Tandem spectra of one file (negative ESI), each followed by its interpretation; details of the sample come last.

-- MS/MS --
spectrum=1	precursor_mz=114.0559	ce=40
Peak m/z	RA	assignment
66.0349	1	C4H4N- (CH4O2 lost)
111.1463	1
114.0559	100	C5H8NO2- precursor
Annotation: Ion C5H8NO2-, likely [M-H]- of C5H9NO2; structure open. This scan alone may not settle the call. Confidence 0.72. Observed at 919 s.
Possible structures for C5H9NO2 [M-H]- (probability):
- 0.08 CC(O)CC1NC1=O (in silico)
- 0.06 N-(3-oxo-propylidenyl)-ethanolamine, O=CCC=NCCO
- 0.03 2-oxo-N-propan-2-ylacetamide, CC(C)NC(=O)C=O
- 0.83 none of these

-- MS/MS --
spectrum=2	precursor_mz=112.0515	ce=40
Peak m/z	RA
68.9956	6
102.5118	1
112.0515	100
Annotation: The ion is C4H6N3O-. This scan alone may not settle the call. Observed at 919 s.

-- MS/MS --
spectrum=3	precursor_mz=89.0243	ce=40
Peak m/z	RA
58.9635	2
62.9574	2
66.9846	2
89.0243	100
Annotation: Ion formula probably C3H5O3-. Observed at 915 s.

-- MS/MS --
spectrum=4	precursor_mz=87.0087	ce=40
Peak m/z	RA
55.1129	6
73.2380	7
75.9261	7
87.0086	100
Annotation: The ion is C3H3O3-. Another ion of the same compound would help confirm this. Observed at 921 s.

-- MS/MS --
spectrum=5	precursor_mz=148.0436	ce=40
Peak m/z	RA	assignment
74.5931	26
100.0403	55	C4H6NO2- (CH4S lost)
148.0434	100	C5H10NO2S- precursor
Annotation: Ion C5H10NO2S-, likely [M-H]- of C5H11NO2S; structure open. This scan alone may not settle the call. Confidence 0.91. Observed at 919 s.
Possible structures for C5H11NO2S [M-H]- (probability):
- 0.27 Methionine, CSCCC(N)C(=O)O
- 0.73 none of these

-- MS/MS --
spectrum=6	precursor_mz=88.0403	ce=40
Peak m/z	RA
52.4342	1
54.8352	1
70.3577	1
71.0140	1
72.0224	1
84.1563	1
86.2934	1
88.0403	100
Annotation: The ion is C3H6NO2-. Possibly formed in the source. Observed at 915 s.

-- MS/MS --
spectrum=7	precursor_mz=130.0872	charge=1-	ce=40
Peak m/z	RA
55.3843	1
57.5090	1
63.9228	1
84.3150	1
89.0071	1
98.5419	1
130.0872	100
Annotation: The ion is C6H12NO2-. This scan alone may not settle the call. Observed at 915 s.

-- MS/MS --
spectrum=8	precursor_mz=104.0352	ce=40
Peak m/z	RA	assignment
59.0136	1
72.0090	75	C2H2NO2- (CH4O lost)
74.0246	100	C2H4NO2- (CH2O lost)
83.0665	2
85.0847	2
96.0731	1
104.0351	78	C3H6NO3- precursor
Annotation: Tentatively SERINE, NC(CO)C(=O)O or a related isomer (C3H7NO3, [M-H]-). Likely class: Carboxylic acids and derivatives. Confidence 0.62. Observed at 917 s.
Possible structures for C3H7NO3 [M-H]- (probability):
- 0.44 SERINE, NC(CO)C(=O)O
- 0.56 none of these

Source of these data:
Study organism: Homo sapiens
Instrument: Thermo Q Exactive Plus Orbitrap
Sample metadata: chromatography: HILIC; Water''s Xbridge amide (100 x 3mm, 3.5 um); material: Brain
Title: Title: Myeloid cell-derived creatine in the hypoxic niche promotes glioblastoma growth
Accession: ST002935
